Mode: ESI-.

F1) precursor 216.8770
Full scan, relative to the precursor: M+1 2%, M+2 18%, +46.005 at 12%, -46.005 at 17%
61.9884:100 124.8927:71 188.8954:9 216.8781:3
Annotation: Reads as inorganic or metal-containing ion. Confidence 0.80. Observed at 28.0 min. Energy setting: 53.

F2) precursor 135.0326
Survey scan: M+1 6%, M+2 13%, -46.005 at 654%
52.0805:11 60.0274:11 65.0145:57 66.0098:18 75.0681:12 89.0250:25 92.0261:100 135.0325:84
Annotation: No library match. No formula scored well. Mass differences fit HNCO to 92.0261. Observed at 26.9 min. Energy setting: 53.

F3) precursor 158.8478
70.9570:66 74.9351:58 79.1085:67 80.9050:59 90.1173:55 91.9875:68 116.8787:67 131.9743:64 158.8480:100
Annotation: Reads as inorganic or metal-containing ion. Confidence 0.65. Observed at 29.6 min. Energy setting: 53.

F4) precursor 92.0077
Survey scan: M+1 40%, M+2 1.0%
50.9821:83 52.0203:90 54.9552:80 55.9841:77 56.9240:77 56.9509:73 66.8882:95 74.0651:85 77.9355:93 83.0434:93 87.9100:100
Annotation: Reads as inorganic or metal-containing ion. Confidence 0.65. Observed at 26.5 min. Energy setting: 53.

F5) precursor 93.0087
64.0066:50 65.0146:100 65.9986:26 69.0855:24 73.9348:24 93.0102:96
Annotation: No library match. No formula scored well. Mass differences fit HCN to 65.9986, CO to 65.0146. Observed at 28.6 min. Energy setting: 53.

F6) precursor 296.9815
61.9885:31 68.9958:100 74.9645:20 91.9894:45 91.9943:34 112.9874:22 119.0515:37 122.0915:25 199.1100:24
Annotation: The ion is C5H4F6NaO6-. Another ion of the same compound would help confirm this. Much of the strong signal is not assigned to this ion. Observed at 29.7 min. Energy setting: 53.

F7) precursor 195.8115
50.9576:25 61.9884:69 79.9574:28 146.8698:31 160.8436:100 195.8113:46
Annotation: Reads as inorganic or metal-containing ion. Confidence 0.65. Observed at 28.2 min. Energy setting: 53.

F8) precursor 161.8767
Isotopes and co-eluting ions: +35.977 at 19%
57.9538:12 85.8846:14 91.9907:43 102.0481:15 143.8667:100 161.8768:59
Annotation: Reads as inorganic or metal-containing ion. Confidence 0.65. Observed at 25.8 min. Energy setting: 53.

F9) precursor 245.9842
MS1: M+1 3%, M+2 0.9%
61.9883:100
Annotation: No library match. Formula candidates: C4H9NO7PS- (score 0.28, explains 61%). Observed at 28.7 min. Energy setting: 53.

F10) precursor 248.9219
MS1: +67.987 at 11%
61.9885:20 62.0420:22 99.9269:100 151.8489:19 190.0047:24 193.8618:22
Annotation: Reads as inorganic or metal-containing ion. A better scan would help confirm this. Confidence 0.78. Observed at 26.7 min. Energy setting: 53.

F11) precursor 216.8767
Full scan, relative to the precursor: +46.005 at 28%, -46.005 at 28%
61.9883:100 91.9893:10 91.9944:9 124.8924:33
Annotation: Reads as inorganic or metal-containing ion. Confidence 0.80. Observed at 29.3 min. Energy setting: 53.

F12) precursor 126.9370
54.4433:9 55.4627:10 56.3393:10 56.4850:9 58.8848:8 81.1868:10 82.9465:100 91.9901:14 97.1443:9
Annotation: Reads as inorganic or metal-containing ion. A better scan would help confirm this. Confidence 0.70. Observed at 27.7 min. Energy setting: 53.

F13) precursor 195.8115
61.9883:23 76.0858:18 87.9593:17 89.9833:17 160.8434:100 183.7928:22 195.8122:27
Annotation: Reads as inorganic or metal-containing ion. Confidence 0.65. Observed at 28.6 min. Energy setting: 53.

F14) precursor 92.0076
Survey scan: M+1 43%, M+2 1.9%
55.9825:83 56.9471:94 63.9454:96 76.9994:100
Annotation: Reads as inorganic or metal-containing ion. Confidence 0.65. Observed at 29.4 min. Energy setting: 53.

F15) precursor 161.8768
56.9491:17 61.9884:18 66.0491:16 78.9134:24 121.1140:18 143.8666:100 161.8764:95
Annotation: Reads as inorganic or metal-containing ion. Confidence 0.65. Observed at 27.4 min. Energy setting: 53.

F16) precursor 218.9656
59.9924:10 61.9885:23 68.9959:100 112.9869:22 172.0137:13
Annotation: Tentative composition C3H2ClF6O2-. A better scan would help confirm this. Confidence 0.83. Observed at 30.1 min. Energy setting: 53.
Annotated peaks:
- 68.9959 CF3-

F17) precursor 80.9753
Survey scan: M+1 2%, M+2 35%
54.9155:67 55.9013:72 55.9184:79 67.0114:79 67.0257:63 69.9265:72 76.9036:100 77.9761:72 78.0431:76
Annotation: Reads as inorganic or metal-containing ion. Confidence 0.65. Observed at 28.7 min. Energy setting: 53.

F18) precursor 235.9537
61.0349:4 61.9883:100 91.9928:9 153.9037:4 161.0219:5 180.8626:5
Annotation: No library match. Formula candidates: C5H3ClN3O4S- (score 0.17, explains 60%). Observed at 27.2 min. Energy setting: 53.

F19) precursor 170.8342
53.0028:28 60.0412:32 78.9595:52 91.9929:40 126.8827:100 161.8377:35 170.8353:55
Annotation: Reads as inorganic or metal-containing ion. A better scan would help confirm this. Confidence 0.78. The spectrum may be mixed. Observed at 25.8 min. Energy setting: 53.

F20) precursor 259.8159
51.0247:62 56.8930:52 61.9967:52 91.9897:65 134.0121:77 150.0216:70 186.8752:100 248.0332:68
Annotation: Reads as inorganic or metal-containing ion. A better scan would help confirm this. Confidence 0.78. Observed at 27.1 min. Energy setting: 53.

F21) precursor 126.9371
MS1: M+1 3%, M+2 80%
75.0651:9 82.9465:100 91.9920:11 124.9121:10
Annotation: Reads as inorganic or metal-containing ion. Confidence 0.65. Observed at 26.8 min. Energy setting: 53.

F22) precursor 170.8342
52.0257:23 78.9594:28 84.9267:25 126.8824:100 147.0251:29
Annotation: Reads as inorganic or metal-containing ion. Confidence 0.65. The spectrum may be mixed. Observed at 26.3 min. Energy setting: 53.

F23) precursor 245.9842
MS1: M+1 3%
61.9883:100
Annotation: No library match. Formula candidates: C4H9NO7PS- (score 0.26, explains 69%). Observed at 26.3 min. Energy setting: 53.

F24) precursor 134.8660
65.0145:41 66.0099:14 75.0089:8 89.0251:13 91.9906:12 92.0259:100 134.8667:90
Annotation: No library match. No formula scored well. The spectrum may be mixed. Observed at 26.7 min. Energy setting: 53.

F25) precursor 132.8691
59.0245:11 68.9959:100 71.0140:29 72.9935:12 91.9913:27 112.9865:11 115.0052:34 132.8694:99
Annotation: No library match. No formula scored well. The spectrum may be mixed. Observed at 26.5 min. Energy setting: 53.

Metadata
Sample origin: Mus musculus
MS platform: Thermo Q Exactive Orbitrap
Time: 4 h after injection
Treatment: vehicle (saline)
Material: duodenum intestinal content
Run details: chromatography: HILIC; Merck SeQuant ZIC-HILIC (150 x 2.1 mm, 5 µm); treatment group: Vehicle; sample source: Intestinal content
Project: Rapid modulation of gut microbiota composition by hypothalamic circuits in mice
